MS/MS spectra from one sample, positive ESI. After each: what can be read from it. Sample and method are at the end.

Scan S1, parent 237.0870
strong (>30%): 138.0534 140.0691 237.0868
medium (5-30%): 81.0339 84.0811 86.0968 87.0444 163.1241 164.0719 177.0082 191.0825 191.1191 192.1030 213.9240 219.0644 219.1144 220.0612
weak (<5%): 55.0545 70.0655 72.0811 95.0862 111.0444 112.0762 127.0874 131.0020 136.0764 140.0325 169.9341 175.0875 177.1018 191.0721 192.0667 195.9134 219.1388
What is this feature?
Mass differences fit CH2O2 to 191.0825. Low-mass fragments fit 87.0444 C4H7O2+, 84.0811 C5H10N+, 81.0339 C5H5O+. Collision energy 30.

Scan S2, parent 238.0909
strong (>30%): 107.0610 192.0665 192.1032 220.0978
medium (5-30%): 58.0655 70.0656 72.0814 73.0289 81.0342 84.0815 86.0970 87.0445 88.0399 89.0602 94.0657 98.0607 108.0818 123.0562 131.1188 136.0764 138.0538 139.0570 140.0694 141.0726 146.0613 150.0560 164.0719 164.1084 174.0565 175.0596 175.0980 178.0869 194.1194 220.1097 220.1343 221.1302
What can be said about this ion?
Low-mass fragments fit 164.1084 C10H14NO+, 136.0764 C8H10NO+, 108.0818 C7H10N+, 98.0607 C5H8NO+, 94.0657 C6H8N+, 89.0602 C4H9O2+, 88.0399 C3H6NO2+, 87.0445 C4H7O2+, 86.0970 C5H12N+, 84.0815 C5H10N+, 81.0342 C5H5O+, 73.0289 C3H5O2+, 72.0814 C4H10N+, 70.0656 C4H8N+, 58.0655 C3H8N+. Collision energy 30.

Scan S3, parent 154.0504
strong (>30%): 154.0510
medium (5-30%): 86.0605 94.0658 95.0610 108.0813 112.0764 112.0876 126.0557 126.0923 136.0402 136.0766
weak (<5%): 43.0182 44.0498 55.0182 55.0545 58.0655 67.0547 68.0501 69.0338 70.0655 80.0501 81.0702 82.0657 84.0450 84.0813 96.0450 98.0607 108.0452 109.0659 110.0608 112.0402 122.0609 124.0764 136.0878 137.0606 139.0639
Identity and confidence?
C7H8NO3+; most likely C7H7NO3 as [M+H]+. No structure assigned. Collision energy 40.

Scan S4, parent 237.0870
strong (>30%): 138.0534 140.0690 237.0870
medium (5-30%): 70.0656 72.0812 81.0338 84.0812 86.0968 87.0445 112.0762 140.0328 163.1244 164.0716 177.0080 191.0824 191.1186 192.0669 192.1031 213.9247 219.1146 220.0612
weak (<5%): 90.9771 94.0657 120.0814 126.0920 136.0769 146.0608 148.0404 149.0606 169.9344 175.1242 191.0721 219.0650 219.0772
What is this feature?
Mass differences fit CH2O2 to 191.0824. Low-mass fragments fit 112.0762 C6H10NO+, 87.0445 C4H7O2+, 84.0812 C5H10N+, 81.0338 C5H5O+, 72.0812 C4H10N+, 70.0656 C4H8N+. Collision energy 30.

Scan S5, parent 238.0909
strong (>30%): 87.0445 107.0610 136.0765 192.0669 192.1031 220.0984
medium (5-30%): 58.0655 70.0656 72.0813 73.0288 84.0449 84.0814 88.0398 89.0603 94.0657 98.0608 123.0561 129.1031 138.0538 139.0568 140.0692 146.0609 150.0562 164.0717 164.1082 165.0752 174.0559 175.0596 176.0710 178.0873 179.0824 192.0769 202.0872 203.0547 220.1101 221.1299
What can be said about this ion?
Mass differences fit H2O + NH3 to 203.0547. Low-mass fragments fit 164.1082 C10H14NO+, 136.0765 C8H10NO+, 98.0608 C5H8NO+, 94.0657 C6H8N+, 89.0603 C4H9O2+, 88.0398 C3H6NO2+, 87.0445 C4H7O2+, 84.0814 C5H10N+, 84.0449 C4H6NO+, 73.0288 C3H5O2+, 72.0813 C4H10N+, 70.0656 C4H8N+, 58.0655 C3H8N+. Collision energy 30.

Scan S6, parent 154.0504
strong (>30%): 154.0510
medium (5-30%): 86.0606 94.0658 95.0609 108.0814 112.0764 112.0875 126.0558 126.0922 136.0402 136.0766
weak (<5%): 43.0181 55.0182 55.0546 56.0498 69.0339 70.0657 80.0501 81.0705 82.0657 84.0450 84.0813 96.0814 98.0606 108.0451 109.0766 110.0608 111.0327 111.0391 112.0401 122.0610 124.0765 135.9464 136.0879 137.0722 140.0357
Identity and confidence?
C7H8NO3+; most likely C7H7NO3 as [M+H]+. No structure assigned. Collision energy 40.

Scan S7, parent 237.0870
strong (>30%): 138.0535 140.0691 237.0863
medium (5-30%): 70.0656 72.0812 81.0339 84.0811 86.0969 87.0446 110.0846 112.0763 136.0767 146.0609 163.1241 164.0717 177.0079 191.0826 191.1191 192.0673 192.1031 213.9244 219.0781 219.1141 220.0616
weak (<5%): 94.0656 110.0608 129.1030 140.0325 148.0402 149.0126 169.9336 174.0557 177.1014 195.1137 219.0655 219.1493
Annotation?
Mass differences fit NH3 to 220.0616, CH2O2 to 191.0826. Low-mass fragments fit 136.0767 C8H10NO+, 112.0763 C6H10NO+, 87.0446 C4H7O2+, 86.0969 C5H12N+, 84.0811 C5H10N+, 81.0339 C5H5O+, 72.0812 C4H10N+, 70.0656 C4H8N+. Collision energy 30.

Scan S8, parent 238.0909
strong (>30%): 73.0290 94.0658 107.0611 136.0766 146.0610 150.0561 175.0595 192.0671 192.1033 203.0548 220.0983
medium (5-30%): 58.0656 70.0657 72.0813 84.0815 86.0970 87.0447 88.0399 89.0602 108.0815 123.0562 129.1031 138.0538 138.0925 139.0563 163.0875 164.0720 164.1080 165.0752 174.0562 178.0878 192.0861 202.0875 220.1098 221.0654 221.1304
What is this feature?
Mass differences fit NH3 to 221.0654, H2O + NH3 to 203.0548, CH2O2 to 192.0861. Low-mass fragments fit 164.1080 C10H14NO+, 138.0925 C8H12NO+, 136.0766 C8H10NO+, 108.0815 C7H10N+, 94.0658 C6H8N+, 89.0602 C4H9O2+, 88.0399 C3H6NO2+, 87.0447 C4H7O2+, 86.0970 C5H12N+, 84.0815 C5H10N+, 73.0290 C3H5O2+, 72.0813 C4H10N+, 70.0657 C4H8N+, 58.0656 C3H8N+. Collision energy 30.

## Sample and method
Mass spectrometer: Thermo Orbitrap Exploris 480
Study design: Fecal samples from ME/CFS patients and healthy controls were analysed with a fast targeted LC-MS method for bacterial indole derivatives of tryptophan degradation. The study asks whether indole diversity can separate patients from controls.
Material: feces
Clinical group: ME/CFS patient
Extract: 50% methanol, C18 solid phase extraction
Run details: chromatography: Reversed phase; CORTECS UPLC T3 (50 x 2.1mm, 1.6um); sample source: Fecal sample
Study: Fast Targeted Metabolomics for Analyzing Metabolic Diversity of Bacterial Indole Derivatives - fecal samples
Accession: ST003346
